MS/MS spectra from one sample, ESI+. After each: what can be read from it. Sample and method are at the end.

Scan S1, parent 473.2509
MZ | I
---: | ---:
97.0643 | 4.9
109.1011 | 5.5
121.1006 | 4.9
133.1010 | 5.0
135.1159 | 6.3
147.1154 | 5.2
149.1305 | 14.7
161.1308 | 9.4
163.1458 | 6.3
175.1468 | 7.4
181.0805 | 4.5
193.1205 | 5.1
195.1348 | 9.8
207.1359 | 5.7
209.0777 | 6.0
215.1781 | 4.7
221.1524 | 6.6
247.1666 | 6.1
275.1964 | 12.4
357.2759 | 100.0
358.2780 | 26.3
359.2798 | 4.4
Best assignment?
Tentative composition C24H41O7S+. A better scan would help confirm this. Some main peaks are unassigned, so the spectrum may be mixed. tR 5.6 min.

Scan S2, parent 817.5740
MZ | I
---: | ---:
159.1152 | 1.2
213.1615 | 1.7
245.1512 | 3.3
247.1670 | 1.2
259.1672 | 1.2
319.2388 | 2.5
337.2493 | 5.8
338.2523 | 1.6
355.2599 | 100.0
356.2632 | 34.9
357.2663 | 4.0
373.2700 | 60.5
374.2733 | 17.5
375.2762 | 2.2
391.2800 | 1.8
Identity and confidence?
Tentative composition C48H81O10+. A better scan would help confirm this. tR 5.7 min.
Possible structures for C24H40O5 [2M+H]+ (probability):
  cholic acid, CC(CCC(=O)O)C1CCC2C3C(O)CC4CC(O)CCC4(C)C3CC(O)C12C 30%
  other 70%
Annotated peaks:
  337.2493 C24H33O+
  355.2599 C24H35O2+
  373.2700 C24H37O3+

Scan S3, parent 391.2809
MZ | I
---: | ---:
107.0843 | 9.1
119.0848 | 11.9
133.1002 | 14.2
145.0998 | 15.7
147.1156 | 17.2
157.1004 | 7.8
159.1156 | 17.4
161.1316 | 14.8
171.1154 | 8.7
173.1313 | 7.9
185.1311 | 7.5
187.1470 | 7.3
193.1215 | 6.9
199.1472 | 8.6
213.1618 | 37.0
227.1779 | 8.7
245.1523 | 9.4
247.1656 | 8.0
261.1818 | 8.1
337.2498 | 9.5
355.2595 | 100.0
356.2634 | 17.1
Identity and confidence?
Likely formula C24H38O4 ([M+H]+, ion C24H39O4+). Class: Steroids and steroid derivatives. tR 5.7 min.
Possible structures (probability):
  CC(CCC(=O)O)C1CCC2C3CC(=O)C4CC(O)CCC4(C)C3CCC12C as [M+H]+ 16%
  3beta,7beta-Dihydroxychol-5-en-24-oic Acid, CC(CCC(=O)O)C1CCC2C3C(O)C=C4CC(O)CCC4(C)C3CCC12C as [M+H]+ 6%
  Muricholic acid, CC(CCC(=O)O)C1CCC2C3C(O)C(O)C4CC(O)CCC4(C)C3CCC12C as [M+H-H2O]+ 4%
  12alpha-hydroxy-3-oxo-5beta-cholan-24-oate, CC(CCC(=O)O)C1CCC2C3CCC4CC(=O)CCC4(C)C3CC(O)C12C as [M+H]+ 4%
  other 70%
Annotated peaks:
  107.0843 C8H11+
  119.0848 C9H11+
  133.1002 C10H13+
  145.0998 C11H13+
  147.1156 C11H15+
  157.1004 C12H13+
  159.1156 C12H15+
  161.1316 C12H17+
  171.1154 C13H15+
  173.1313 C13H17+
  185.1311 C14H17+
  187.1470 C14H19+
  193.1215 C12H17O2+
  199.1472 C15H19+
  213.1618 C16H21+
  227.1779 C17H23+
  245.1523 C16H21O2+
  261.1818 C17H25O2+
  337.2498 C24H33O+
  355.2595 C24H35O2+

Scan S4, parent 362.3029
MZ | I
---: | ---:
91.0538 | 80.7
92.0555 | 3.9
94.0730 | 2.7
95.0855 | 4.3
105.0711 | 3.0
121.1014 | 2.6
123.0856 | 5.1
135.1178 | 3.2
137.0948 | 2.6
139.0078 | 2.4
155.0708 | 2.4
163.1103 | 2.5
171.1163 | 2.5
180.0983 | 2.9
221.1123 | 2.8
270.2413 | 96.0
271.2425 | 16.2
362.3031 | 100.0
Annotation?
Tentative composition C23H40NO2+. A better scan would help confirm this. tR 5.8 min.
Annotated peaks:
  91.0538 C7H7+
  95.0855 C7H11+
  270.2413 C16H32NO2+
  362.3031 precursor

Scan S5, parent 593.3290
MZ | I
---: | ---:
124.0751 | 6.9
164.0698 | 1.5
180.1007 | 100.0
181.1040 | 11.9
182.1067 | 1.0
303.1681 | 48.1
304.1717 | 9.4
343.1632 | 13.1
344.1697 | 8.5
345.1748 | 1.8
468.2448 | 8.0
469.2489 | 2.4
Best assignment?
[M+H]+ of C33H44N4O6; best candidate, uncertain: Urobilinogen, CCC1=C(C)C(Cc2[nH]c(Cc3[nH]c(CC4NC(=O)C(C)=C4CC)c(C)c3CCC(=O)O)c(CCC(=O)O)c2C)NC1=O. Class: Tetrapyrroles and derivatives. A better scan would help confirm this. tR 5.8 min.
Possible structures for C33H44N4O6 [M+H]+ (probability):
  Urobilinogen, CCC1=C(C)C(Cc2[nH]c(Cc3[nH]c(CC4NC(=O)C(C)=C4CC)c(C)c3CCC(=O)O)c(CCC(=O)O)c2C)NC1=O 54%
  CCC1=C(C)C(Cc2[nH]c(Cc3[nH]c(CC4NC(=O)C(CC)=C4C)c(C)c3CCC(=O)O)c(CCC(=O)O)c2C)NC1=O 5%
  other 41%
Annotated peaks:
  124.0751 C7H10NO+
  180.1007 C10H14NO2+
  468.2448 C26H34N3O5+

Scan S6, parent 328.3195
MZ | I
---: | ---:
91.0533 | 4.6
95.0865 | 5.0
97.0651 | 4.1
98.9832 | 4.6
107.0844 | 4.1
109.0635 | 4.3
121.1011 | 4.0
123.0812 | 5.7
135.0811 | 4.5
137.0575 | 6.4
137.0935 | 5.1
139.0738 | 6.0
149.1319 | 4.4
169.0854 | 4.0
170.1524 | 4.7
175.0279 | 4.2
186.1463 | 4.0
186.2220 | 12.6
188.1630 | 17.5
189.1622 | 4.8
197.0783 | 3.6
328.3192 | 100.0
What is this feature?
Tentative composition C20H42NO2+. tR 6.0 min.
Annotated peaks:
  91.0533 C7H7+
  95.0865 C7H11+
  97.0651 C6H9O+
  107.0844 C8H11+
  109.0635 C7H9O+
  121.1011 C9H13+
  149.1319 C11H17+
  170.1524 C10H20NO+
  186.2220 C12H28N+
  188.1630 C10H22NO2+
  328.3192 precursor

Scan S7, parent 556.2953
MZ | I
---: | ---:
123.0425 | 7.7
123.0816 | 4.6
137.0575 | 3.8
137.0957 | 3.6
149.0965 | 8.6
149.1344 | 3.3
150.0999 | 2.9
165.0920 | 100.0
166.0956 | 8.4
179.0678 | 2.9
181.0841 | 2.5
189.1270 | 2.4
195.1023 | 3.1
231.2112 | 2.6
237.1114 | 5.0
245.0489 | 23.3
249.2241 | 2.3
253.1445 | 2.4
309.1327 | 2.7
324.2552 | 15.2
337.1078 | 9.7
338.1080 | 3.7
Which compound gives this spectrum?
Tentative composition C28H46NO8S+. tR 6.5 min.
Annotated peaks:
  149.0965 C10H13O+
  165.0920 C10H13O2+
  237.1114 C13H17O4+
  245.0489 C10H13O5S+
  324.2552 C19H34NO3+
  337.1078 C17H21O5S+

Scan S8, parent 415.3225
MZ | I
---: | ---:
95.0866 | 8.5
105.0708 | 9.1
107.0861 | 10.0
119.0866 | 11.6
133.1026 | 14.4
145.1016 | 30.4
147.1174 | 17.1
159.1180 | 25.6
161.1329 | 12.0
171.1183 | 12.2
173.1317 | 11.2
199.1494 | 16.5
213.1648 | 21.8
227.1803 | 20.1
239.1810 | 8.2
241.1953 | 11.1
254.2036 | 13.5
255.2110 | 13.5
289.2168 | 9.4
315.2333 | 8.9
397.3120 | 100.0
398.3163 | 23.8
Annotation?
Likely trihydroxycholestanoic acid, CC(CCCC(C)C1CCC2C3C(O)CC4CC(O)CCC4(C)C3CC(O)C12C)C(=O)O or a close isomer (C27H46O5, [M+H-2H2O]+). Class: Steroids and steroid derivatives. tR 6.6 min.
Possible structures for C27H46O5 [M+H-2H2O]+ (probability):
  trihydroxycholestanoic acid, CC(CCCC(C)C1CCC2C3C(O)CC4CC(O)CCC4(C)C3CC(O)C12C)C(=O)O 15%
  CC(CCCC(C)C1CC(O)C2C3C(O)CC4CC(O)CCC4(C)C3CCC12C)C(=O)O 6%
  CCC1C(O)C2C(CC(O)C3(C)C(C(C)CC(C)C(=O)O)CCC23)C2(C)CCC(O)CC12 4%
  other 75%
Annotated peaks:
  95.0866 C7H11+
  105.0708 C8H9+
  107.0861 C8H11+
  119.0866 C9H11+
  133.1026 C10H13+
  145.1016 C11H13+
  147.1174 C11H15+
  159.1180 C12H15+
  161.1329 C12H17+
  171.1183 C13H15+
  173.1317 C13H17+
  199.1494 C15H19+
  213.1648 C16H21+
  227.1803 C17H23+
  239.1810 C18H23+
  241.1953 C18H25+
  255.2110 C19H27+
  289.2168 C19H29O2+
  315.2333 C21H31O2+
  397.3120 C27H41O2+

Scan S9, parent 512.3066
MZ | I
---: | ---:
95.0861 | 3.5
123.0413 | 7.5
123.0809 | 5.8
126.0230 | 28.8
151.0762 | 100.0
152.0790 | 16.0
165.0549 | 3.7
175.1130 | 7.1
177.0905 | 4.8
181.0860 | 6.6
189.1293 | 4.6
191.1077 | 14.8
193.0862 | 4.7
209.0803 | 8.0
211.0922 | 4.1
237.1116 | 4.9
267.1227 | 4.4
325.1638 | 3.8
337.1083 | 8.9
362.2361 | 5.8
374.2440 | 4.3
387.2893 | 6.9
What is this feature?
Likely formula C27H45NO6S ([M+H]+, ion C27H46NO6S+). tR 6.6 min.
Possible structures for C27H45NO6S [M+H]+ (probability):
  Cc1c(O)cc2c(c1C)OC(C)(CCCC(C)CCCC(C)CCC(=O)NCCS(=O)(=O)O)CC2 (in silico) 16%
  other 84%
Annotated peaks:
  126.0230 C2H8NO3S+
  151.0762 C9H11O2+
  177.0905 C11H13O2+
  181.0860 C10H13O3+
  189.1293 C10H21OS+
  193.0862 C11H13O3+
  237.1116 C13H17O4+

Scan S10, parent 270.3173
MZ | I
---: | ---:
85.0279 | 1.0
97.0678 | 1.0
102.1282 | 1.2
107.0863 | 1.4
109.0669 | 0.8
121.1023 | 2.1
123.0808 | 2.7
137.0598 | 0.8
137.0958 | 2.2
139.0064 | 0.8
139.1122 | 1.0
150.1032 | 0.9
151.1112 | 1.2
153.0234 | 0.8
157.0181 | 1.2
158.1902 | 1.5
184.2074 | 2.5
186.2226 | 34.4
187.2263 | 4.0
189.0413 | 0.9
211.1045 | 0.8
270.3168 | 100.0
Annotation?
Tentative composition C18H40N+. A better scan would help confirm this. tR 6.7 min.
Annotated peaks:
  158.1902 C10H24N+
  184.2074 C12H26N+
  186.2226 C12H28N+
  270.3168 precursor

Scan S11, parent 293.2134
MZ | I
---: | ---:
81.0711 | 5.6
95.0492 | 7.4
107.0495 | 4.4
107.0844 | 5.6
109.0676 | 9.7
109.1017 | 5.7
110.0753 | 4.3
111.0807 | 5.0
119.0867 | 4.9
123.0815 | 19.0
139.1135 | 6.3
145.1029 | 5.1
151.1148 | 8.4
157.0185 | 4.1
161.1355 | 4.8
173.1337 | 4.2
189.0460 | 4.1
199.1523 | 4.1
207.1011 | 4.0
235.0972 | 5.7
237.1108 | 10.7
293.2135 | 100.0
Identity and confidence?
Tentative composition C18H29O3+. tR 6.7 min.
Annotated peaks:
  81.0711 C6H9+
  95.0492 C6H7O+
  107.0495 C7H7O+
  107.0844 C8H11+
  109.1017 C8H13+
  111.0807 C7H11O+
  119.0867 C9H11+
  173.1337 C13H17+
  207.1011 C12H15O3+
  293.2135 precursor

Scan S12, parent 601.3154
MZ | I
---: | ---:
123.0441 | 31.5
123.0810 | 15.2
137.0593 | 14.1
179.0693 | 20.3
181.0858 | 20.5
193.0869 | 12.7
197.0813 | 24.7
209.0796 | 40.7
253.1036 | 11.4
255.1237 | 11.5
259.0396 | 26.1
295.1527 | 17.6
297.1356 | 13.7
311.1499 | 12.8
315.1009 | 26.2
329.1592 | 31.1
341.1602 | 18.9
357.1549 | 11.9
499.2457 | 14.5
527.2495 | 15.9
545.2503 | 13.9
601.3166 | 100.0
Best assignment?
Likely formula C28H51O10P ([M+Na]+, ion C28H51NaO10P+). A better scan would help confirm this. tR 8.6 min.
Annotated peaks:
  181.0858 C10H13O3+
  193.0869 C11H13O3+
  255.1237 C13H19O5+
  545.2503 C24H43NaO10P+
  601.3166 precursor

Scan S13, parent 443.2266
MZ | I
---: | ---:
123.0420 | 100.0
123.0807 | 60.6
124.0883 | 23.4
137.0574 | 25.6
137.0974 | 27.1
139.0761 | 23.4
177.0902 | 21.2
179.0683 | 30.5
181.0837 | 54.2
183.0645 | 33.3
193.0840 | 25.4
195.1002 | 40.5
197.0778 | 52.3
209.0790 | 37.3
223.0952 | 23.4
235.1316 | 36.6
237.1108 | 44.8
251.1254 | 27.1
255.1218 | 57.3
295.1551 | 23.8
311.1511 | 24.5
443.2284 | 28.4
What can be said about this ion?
Tentative composition C20H36NaO9+. A better scan would help confirm this. tR 10.4 min.
Annotated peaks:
  137.0974 C9H13O+
  139.0761 C8H11O2+
  251.1254 C12H20NaO4+
  443.2284 precursor

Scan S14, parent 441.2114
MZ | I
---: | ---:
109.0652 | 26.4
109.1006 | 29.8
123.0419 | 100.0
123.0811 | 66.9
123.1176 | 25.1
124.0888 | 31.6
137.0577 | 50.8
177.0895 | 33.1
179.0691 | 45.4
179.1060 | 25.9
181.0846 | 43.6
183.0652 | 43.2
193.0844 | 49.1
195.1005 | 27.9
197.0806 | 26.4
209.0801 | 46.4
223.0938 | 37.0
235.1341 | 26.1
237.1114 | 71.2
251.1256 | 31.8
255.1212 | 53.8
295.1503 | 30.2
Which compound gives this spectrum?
Likely formula C20H34O9 ([M+Na]+, ion C20H34NaO9+). A better scan would help confirm this. tR 10.4 min.
Annotated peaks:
  109.0652 C7H9O+
  109.1006 C8H13+
  123.1176 C9H15+
  183.0652 C9H11O4+
  235.1341 C14H19O3+
  295.1503 C14H24NaO5+

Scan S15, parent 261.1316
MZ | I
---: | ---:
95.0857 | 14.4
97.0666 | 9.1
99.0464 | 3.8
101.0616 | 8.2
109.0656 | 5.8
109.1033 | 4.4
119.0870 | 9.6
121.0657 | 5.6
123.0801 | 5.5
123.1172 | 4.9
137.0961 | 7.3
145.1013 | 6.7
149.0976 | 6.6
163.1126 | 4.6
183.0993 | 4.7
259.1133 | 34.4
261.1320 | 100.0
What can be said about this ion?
Tentative composition C12H21O6+. A better scan would help confirm this. tR 10.7 min.
Annotated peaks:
  95.0857 C7H11+
  109.0656 C7H9O+
  119.0870 C9H11+
  121.0657 C8H9O+
  123.1172 C9H15+
  137.0961 C9H13O+
  145.1013 C11H13+
  149.0976 C10H13O+
  163.1126 C11H15O+
  183.0993 C10H15O3+
  261.1320 precursor

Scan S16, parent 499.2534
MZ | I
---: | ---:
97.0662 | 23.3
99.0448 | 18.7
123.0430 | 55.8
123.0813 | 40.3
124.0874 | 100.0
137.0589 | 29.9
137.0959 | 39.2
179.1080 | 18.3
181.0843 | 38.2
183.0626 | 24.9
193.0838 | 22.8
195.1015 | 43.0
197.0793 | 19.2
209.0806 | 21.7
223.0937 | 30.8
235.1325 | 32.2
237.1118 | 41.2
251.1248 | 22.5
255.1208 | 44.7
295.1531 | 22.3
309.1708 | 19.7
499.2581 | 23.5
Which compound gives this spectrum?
Tentative composition C23H40NaO10+. tR 11.5 min.
Annotated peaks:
  97.0662 C6H9O+
  99.0448 C5H7O2+
  137.0959 C9H13O+
  179.1080 C11H15O2+
  183.0626 C7H12NaO4+
  195.1015 C11H15O3+
  309.1708 C17H25O5+

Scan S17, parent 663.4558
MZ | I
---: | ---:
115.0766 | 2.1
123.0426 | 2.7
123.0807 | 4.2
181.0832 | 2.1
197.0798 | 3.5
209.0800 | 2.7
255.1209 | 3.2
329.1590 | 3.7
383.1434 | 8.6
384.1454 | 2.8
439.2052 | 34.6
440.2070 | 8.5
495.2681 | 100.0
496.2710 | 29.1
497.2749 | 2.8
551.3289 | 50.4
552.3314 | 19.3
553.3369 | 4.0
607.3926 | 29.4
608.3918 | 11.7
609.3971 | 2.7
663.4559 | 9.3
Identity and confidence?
[M+H]+ of C42H63O4P, probably Tris(2,4-di-tert-butylphenyl)phosphate, CC(C)(C)c1ccc(OP(=O)(Oc2ccc(C(C)(C)C)cc2C(C)(C)C)Oc2ccc(C(C)(C)C)cc2C(C)(C)C)c(C(C)(C)C)c1. Class: Organic phosphoric acids and derivatives. tR 11.5 min.
Possible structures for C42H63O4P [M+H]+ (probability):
  Tris(2,4-di-tert-butylphenyl)phosphate, CC(C)(C)c1ccc(OP(=O)(Oc2ccc(C(C)(C)C)cc2C(C)(C)C)Oc2ccc(C(C)(C)C)cc2C(C)(C)C)c(C(C)(C)C)c1 83%
  other 17%
Annotated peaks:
  383.1434 C22H24O4P+
  439.2052 C26H32O4P+
  495.2681 C30H40O4P+
  551.3289 C34H48O4P+
  607.3926 C38H56O4P+
  663.4559 precursor

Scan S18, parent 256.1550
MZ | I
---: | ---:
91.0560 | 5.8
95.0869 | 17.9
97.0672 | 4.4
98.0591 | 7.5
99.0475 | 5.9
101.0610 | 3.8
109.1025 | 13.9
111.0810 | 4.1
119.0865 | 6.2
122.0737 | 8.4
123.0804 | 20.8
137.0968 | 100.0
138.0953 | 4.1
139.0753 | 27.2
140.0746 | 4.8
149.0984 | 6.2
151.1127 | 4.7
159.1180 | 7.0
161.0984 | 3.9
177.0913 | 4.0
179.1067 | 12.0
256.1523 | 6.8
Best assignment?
Ion formula C13H22NO4+; adduct and structure open. A better scan would help confirm this. tR 11.7 min.
Annotated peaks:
  91.0560 C7H7+
  95.0869 C7H11+
  98.0591 C5H8NO+
  109.1025 C8H13+
  111.0810 C7H11O+
  119.0865 C9H11+
  137.0968 C9H13O+
  139.0753 C8H11O2+
  151.1127 C10H15O+
  159.1180 C12H15+
  177.0913 C11H13O2+
  179.1067 C11H15O2+
  256.1523 precursor

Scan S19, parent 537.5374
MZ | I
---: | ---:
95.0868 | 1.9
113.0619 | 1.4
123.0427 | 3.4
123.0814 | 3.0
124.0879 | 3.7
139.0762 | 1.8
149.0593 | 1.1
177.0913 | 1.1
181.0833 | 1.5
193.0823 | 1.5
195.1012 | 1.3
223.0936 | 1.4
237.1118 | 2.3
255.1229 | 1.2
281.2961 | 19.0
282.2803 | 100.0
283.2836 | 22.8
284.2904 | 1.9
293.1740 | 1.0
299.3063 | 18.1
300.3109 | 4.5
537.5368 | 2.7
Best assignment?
[M+H]+ of C34H68N2O2; a weak lead is N-[2-(hexadecanoylamino)ethyl]hexadecanamide, CCCCCCCCCCCCCCCC(=O)NCCNC(=O)CCCCCCCCCCCCCCC or something close to it. Class: Fatty Acyls. tR 11.7 min.
Possible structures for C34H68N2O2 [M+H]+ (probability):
  N-[2-(hexadecanoylamino)ethyl]hexadecanamide, CCCCCCCCCCCCCCCC(=O)NCCNC(=O)CCCCCCCCCCCCCCC 67%
  other 33%
Annotated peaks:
  281.2961 C18H37N2+
  282.2803 C18H36NO+
  299.3063 C18H39N2O+
  537.5368 precursor

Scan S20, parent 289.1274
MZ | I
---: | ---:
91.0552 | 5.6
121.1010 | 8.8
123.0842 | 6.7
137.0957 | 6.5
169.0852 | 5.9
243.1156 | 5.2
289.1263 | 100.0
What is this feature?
[M+Na]+ of C12H18N4O3; best candidate, uncertain: 8-Methoxymethyl-3-isobutyl-1-methylxanthine, COCc1nc2c(=O)n(C)c(=O)n(CC(C)C)c2[nH]1. A better scan would help confirm this. tR 12.0 min.
Possible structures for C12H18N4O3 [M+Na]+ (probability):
  8-Methoxymethyl-3-isobutyl-1-methylxanthine, COCc1nc2c(=O)n(C)c(=O)n(CC(C)C)c2[nH]1 57%
  other 43%
Annotated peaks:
  91.0552 C7H7+
  121.1010 C9H13+
  137.0957 C9H13O+
  289.1263 precursor

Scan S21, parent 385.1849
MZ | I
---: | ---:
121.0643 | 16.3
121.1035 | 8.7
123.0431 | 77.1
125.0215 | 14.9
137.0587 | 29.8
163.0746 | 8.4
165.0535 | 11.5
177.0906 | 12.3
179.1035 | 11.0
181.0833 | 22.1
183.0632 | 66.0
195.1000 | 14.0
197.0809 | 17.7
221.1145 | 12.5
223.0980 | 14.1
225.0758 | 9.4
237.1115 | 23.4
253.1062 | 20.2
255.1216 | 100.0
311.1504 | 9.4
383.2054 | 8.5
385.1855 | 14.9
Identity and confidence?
Tentative composition C17H30NaO8+. tR 12.0 min.
Annotated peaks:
  121.0643 C8H9O+
  163.0746 C10H11O2+
  177.0906 C11H13O2+
  179.1035 C9H16NaO2+
  181.0833 C8H14NaO3+
  221.1145 C11H18NaO3+
  237.1115 C11H18NaO4+
  253.1062 C11H18NaO5+
  311.1504 C16H23O6+
  385.1855 precursor

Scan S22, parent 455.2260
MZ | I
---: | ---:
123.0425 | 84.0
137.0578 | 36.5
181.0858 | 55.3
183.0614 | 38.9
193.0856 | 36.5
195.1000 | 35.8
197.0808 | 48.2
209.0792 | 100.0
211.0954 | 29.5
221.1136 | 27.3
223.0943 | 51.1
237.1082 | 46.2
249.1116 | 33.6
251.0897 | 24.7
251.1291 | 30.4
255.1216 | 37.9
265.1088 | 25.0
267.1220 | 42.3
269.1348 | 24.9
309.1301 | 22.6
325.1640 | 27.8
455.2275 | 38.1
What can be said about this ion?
Likely formula C21H36O9 ([M+Na]+, ion C21H36NaO9+). A better scan would help confirm this. tR 12.4 min.
Annotated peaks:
  181.0858 C10H13O3+
  183.0614 C7H12NaO4+
  193.0856 C11H13O3+
  221.1136 C11H18NaO3+
  237.1082 C11H18NaO4+
  251.0897 C11H16NaO5+
  251.1291 C14H19O4+
  309.1301 C14H22NaO6+
  455.2275 precursor

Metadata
Source: Homo sapiens
MS platform: maXis
Study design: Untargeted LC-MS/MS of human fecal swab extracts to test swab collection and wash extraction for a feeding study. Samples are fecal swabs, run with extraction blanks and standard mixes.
Material: feces (swab extract)
Method: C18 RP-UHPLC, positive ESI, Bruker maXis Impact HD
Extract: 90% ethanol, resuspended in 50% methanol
Study: feeding study
